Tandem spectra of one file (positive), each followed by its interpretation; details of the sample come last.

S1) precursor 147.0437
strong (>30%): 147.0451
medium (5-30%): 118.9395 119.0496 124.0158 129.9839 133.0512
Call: Ion formula probably C9H7O2+. RT = 1.4 min

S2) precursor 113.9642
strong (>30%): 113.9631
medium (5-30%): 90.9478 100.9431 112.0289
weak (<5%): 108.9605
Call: Reads as inorganic or metal-containing ion. A better scan would help confirm this. RT = 1.5 min

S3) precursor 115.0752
strong (>30%): 97.0646 [C6H9O+ (H2O lost)] 115.0752 [C6H11O2+ (precursor)]
medium (5-30%): 108.9583
weak (<5%): 90.9466
Call: Ion formula probably C6H11O2+. RT = 1.5 min

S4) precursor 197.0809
strong (>30%): 137.0601 [C8H9O2+ (C2H4O2 lost)] 179.0702 [C10H11O3+ (H2O lost)]
medium (5-30%): 98.9787 109.0650 [C7H9O+ (C3H4O3 lost)] 123.0800 [C8H11O+ (C2H2O3 lost)] 136.0838 138.0553 145.0477 [C6H9O4+ (C4H4 lost)] 147.0437 [C9H7O2+ (CH6O2 lost)] 161.0116 172.9891 173.9852 174.0344 179.1075
Call: Ion C10H13O4+, likely [M+H]+ of C10H12O4; structure open. RT = 2.0 min

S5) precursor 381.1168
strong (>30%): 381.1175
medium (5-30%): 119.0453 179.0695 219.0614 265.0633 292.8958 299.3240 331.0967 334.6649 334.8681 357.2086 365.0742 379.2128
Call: Ion formula probably C16H22NaO9+. A better scan would help confirm this. RT = 2.0 min

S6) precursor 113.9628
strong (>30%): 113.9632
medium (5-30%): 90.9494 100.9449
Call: Probably not a sample metabolite as such: iron adduct ion, FeC2H4NO+. A better scan would help confirm this. RT = 2.1 min

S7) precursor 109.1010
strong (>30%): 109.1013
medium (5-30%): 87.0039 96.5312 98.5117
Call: Ion formula probably C8H13+. A better scan would help confirm this. RT = 2.2 min

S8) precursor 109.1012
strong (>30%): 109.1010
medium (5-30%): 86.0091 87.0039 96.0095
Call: Ion formula probably C8H13+. A better scan would help confirm this. RT = 2.2 min

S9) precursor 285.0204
strong (>30%): 156.0114 [C6H6NO2S+ (C4H4ClN3 lost)] 285.0200 [C10H10ClN4O2S+ (precursor)]
medium (5-30%): 108.0439 [C6H6NO+ (C4H4ClN3OS lost)] 130.0147
weak (<5%): 109.0457 143.1072 148.0523 155.1053 157.0088 182.9651 215.0312 245.0595 249.1668 273.0088
Call: Tentatively Sulfaclozine, Nc1ccc(S(=O)(=O)Nc2cncc(Cl)n2)cc1 (C10H9ClN4O2S, [M+H]+). Likely class: Benzene and substituted derivatives. RT = 2.3 min.
Candidates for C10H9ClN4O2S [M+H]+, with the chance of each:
- 0.58 Sulfaclozine, Nc1ccc(S(=O)(=O)Nc2cncc(Cl)n2)cc1
- 0.35 Sulfachloropyridazine, Nc1ccc(S(=O)(=O)Nc2ccc(Cl)nn2)cc1
- 0.03 sulfachlorpyrazine, Nc1ccc(S(=O)(=O)Nc2cnc(Cl)cn2)cc1
- 0.04 none of these

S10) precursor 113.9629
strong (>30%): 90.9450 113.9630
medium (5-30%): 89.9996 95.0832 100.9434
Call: Probably not a sample metabolite as such: iron adduct ion, FeC2H4NO+. A better scan would help confirm this. RT = 2.7 min

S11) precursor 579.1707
strong (>30%): 271.0601 [C15H11O5+] 433.1143 [C21H21O10+ (C6H10O4 lost)]
medium (5-30%): 272.0645 434.1191 579.1729 [C27H31O14+ (precursor)]
Call: Tentatively Isorhoifolin, CC1OC(OCC2OC(Oc3cc(O)c4c(=O)cc(-c5ccc(O)cc5)oc4c3)C(O)C(O)C2O)C(O)C(O)C1O or a related isomer (C27H30O14, [M+H]+). RT = 2.7 min.
Candidates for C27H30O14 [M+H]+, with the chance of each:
- 0.68 Isorhoifolin, CC1OC(OCC2OC(Oc3cc(O)c4c(=O)cc(-c5ccc(O)cc5)oc4c3)C(O)C(O)C2O)C(O)C(O)C1O
- 0.32 none of these

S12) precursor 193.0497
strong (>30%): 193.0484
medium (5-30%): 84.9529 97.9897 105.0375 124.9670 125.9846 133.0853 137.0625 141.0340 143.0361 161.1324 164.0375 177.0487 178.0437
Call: Ion formula probably C10H9O4+. A better scan would help confirm this. RT = 2.8 min

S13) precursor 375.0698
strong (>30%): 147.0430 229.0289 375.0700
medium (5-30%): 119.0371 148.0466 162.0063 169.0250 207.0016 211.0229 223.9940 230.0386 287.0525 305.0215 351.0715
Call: Ion formula probably C16H16NaO9+. A better scan would help confirm this. RT = 2.9 min

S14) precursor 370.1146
strong (>30%): 147.0432 [C9H7O2+]
medium (5-30%): 119.0466 140.0688 148.0462 165.0539 [C9H9O3+] 175.0237 [C6H7O6+ (C10H13NO3 lost)] 189.0111 361.0431
weak (<5%): 124.9920 143.0334 [C6H7O4+] 149.0466 219.0244 244.9788 290.1301
Call: Ion C16H20NO9+, likely [M+NH4]+ of C16H16O9; structure open. RT = 2.9 min.
Candidates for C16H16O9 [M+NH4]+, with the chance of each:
- 0.13 COC(=O)CC(C(=O)O)C(OC(=O)C=Cc1ccc(O)cc1)C(=O)O
- 0.05 COC(=O)C(CC(=O)O)C(OC(=O)C=Cc1ccc(O)cc1)C(=O)O (in silico)
- 0.82 none of these

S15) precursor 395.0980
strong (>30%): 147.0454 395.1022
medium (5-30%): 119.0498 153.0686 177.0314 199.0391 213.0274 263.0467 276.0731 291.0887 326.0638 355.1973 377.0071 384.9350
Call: Ion formula probably C18H19O10+. A better scan would help confirm this. RT = 3.0 min

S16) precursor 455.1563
strong (>30%): 147.0433 [C9H7O2+] 395.0945 [C18H19O10+ (C3H8O lost)]
medium (5-30%): 119.0501 [C8H7O+] 127.0371 147.0230 148.0488 165.0605 194.7877 263.0565 [C13H11O6+ (C8H16O5 lost)] 340.0635 377.0951 390.9573 396.1051 453.1817
Call: Ion formula probably C21H27O11+. A better scan would help confirm this. RT = 3.0 min

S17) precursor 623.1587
strong (>30%): 317.0655 [C16H13O7+]
medium (5-30%): 85.0269 [C4H5O2+] 127.0368 145.0507 187.0561 271.0254 271.0633 [C8H15O10+] 318.0681 319.0666 [C12H15O10+]
weak (<5%): 103.0405 269.9420 302.0440 307.1014 [C12H19O9+] 546.9857
Call: Ion C28H31O16+, likely [M+H]+ of C28H30O16; structure open. A better scan would help confirm this. RT = 3.0 min

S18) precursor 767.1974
strong (>30%): 271.0798 [C12H15O7+] 317.0615
medium (5-30%): 97.0297 103.0369 127.0362 145.0480 [C6H9O4+] 163.0592 [C6H11O5+] 187.0616 187.0833 289.0916 [C12H17O8+] 318.0633 359.0687 433.1354 [C18H25O12+] 684.0038
Call: Ion formula probably C34H39O20+. A better scan would help confirm this. RT = 3.3 min

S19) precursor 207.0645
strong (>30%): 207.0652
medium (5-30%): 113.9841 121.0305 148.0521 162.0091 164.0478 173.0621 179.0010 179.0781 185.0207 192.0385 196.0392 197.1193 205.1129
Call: Ion formula probably C11H11O4+. RT = 4.2 min

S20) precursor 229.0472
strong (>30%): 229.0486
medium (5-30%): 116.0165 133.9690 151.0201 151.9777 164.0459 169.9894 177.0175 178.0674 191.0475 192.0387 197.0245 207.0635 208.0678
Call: Ion formula C11H10NaO4+; adduct and structure open. This ion alone may not settle the call. RT = 4.2 min

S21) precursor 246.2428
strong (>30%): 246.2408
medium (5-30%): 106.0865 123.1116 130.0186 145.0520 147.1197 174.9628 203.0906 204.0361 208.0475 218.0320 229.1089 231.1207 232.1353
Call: Ion formula probably C14H32NO2+. RT = 4.3 min

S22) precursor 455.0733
strong (>30%): 239.0308 [C12H8NaO4+]
medium (5-30%): 152.9908 240.0724 257.0387 257.0771 258.0451 280.0461 346.8927 353.0433 374.1567 396.0659 411.8757 411.9737 416.8209
Call: Ion formula C24H16NaO8+; adduct and structure open. A better scan would help confirm this. RT = 4.4 min

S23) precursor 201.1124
strong (>30%): 141.0911 [C8H13O2+ (C2H4O2 lost)] 169.0864 [C9H13O3+ (CH4O lost)]
medium (5-30%): 81.0692 [C6H9+ (C4H8O4 lost)] 84.9582 88.9630 109.0626 128.9516 132.9853 155.0664 157.9552 158.0112 173.0771 187.9740 195.9682
Call: Ion C10H17O4+, likely [M+H]+ of C10H16O4; structure open. RT = 4.6 min.
Candidates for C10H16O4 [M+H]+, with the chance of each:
- 0.05 COC(=O)CC1C(C(=O)OC)C1(C)C
- 0.05 dimethyl cyclohexanedicarboxylate, COC(=O)C1CCC(C(=O)OC)CC1
- 0.90 none of these

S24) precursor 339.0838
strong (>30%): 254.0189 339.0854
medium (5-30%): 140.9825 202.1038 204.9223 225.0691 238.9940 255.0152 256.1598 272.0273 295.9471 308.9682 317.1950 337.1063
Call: Ion C17H16NaO6+, likely [M+Na]+ of C17H16O6; structure open. RT = 5.1 min

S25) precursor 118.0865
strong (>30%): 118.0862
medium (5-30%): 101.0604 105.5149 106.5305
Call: Ion formula C5H12NO2+; adduct and structure open. A better scan would help confirm this. RT = 5.3 min

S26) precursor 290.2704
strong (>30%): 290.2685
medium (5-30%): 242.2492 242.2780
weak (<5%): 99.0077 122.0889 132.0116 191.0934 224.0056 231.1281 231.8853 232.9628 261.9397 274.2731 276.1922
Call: Ion formula probably C16H36NO3+. A better scan would help confirm this. RT = 5.5 min

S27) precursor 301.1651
strong (>30%): 107.0835 163.0731 181.1231 [C11H17O2+ (C4H8O4 lost)] 241.1433 [C13H21O4+ (C2H4O2 lost)] 269.1381 [C14H21O5+ (CH4O lost)]
medium (5-30%): 91.0537 [C7H7+] 135.0797 [C9H11O+ (C6H14O5 lost)] 136.0782 164.0797 183.1270 195.0938 209.1128 237.1134 [C13H17O4+ (C2H8O2 lost)] 242.1601
Call: Ion formula probably C15H25O6+. This ion alone may not settle the call. RT = 5.7 min

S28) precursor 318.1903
strong (>30%): 269.1381 [C14H21O5+ (CH7NO lost)]
medium (5-30%): 139.1165 163.0784 164.0775 167.1033 176.0029 181.1212 [C11H17O2+ (C4H11NO4 lost)] 195.0998 209.1185 213.0091 241.1440 [C13H21O4+ (C2H7NO2 lost)] 242.1462 255.1265 270.1430
Call: Ion C15H28NO6+, likely [M+NH4]+ of C15H24O6; structure open. A better scan would help confirm this. RT = 5.7 min

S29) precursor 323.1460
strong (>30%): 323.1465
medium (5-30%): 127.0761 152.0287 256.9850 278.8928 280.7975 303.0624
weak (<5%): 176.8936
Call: Ion formula probably C15H24NaO6+. This ion alone may not settle the call. RT = 6.0 min

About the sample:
Species: Citrus medica
Instrument: maXis 4G
Preparation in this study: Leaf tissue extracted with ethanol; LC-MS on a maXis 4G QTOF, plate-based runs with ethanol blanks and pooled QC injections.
Extract: ethanol
Strain: Citron
Material: leaf
Title: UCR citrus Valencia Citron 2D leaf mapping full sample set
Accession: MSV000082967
